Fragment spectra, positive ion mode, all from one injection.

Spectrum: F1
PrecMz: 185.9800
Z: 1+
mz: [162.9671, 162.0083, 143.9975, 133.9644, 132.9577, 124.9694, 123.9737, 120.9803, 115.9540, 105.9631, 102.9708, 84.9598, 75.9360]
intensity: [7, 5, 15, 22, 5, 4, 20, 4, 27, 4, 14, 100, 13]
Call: Reads as inorganic or metal-containing ion. Estimated probability 0.80. Elutes at 13 s.

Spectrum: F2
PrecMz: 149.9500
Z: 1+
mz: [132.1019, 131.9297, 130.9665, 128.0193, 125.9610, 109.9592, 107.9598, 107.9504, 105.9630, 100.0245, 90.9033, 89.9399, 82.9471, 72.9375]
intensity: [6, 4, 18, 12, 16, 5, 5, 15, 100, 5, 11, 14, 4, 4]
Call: Reads as inorganic or metal-containing ion. Estimated probability 0.80. Elutes at 15 s.

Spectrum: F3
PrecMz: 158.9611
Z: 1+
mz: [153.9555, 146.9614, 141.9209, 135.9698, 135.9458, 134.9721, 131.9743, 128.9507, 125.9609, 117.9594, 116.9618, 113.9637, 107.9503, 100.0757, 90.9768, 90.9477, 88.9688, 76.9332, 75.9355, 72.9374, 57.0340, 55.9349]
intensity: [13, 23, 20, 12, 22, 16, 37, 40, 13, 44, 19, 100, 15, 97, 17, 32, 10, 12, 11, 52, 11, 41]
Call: Reads as inorganic or metal-containing ion. Estimated probability 0.65. Elutes at 15 s.

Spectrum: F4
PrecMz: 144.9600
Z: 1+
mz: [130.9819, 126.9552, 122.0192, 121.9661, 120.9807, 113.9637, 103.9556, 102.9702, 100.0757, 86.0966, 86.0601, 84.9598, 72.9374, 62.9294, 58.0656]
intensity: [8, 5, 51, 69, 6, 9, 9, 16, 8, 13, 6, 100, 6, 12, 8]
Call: Reads as inorganic or metal-containing ion. Estimated probability 0.80. Elutes at 15 s.

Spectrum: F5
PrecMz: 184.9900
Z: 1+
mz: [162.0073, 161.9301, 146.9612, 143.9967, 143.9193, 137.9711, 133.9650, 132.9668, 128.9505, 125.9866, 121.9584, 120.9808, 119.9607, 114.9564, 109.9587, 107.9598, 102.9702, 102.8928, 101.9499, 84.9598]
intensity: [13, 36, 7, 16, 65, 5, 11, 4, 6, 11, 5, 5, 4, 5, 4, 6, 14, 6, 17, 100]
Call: Reads as inorganic or metal-containing ion. Estimated probability 0.65. Elutes at 16 s.

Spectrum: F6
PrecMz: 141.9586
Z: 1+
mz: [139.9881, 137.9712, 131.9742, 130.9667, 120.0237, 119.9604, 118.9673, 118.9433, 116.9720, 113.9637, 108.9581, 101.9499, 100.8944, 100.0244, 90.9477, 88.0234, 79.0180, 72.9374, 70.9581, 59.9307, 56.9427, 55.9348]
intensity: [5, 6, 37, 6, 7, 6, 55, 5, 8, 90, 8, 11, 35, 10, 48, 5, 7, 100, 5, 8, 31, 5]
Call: Reads as inorganic or metal-containing ion. Estimated probability 0.80. Elutes at 16 s.

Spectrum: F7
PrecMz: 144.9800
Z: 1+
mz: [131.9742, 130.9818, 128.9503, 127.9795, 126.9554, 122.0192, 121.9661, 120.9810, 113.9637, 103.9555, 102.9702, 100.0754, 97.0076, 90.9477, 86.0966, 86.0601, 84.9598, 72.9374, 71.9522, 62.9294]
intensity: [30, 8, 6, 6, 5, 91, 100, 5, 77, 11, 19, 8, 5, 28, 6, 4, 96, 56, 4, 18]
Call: Reads as inorganic or metal-containing ion. Estimated probability 0.80. Elutes at 17 s.

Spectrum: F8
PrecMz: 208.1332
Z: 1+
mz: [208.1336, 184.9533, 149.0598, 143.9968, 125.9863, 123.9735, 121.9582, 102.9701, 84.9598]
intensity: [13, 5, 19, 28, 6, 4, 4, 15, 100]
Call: Tentative composition C12H18NO2+. Much of the strong signal is not assigned to this ion. Elutes at 17 s.

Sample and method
Acquired on: Q Exactive
Study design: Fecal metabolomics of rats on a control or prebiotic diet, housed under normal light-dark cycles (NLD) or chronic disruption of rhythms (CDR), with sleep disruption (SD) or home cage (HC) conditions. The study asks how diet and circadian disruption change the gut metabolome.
This injection: run type: blank
Data set: ONR Primary - Rat - fecal
Tags: ONR, Stool, metabolomics, sleep, GNPS
Repository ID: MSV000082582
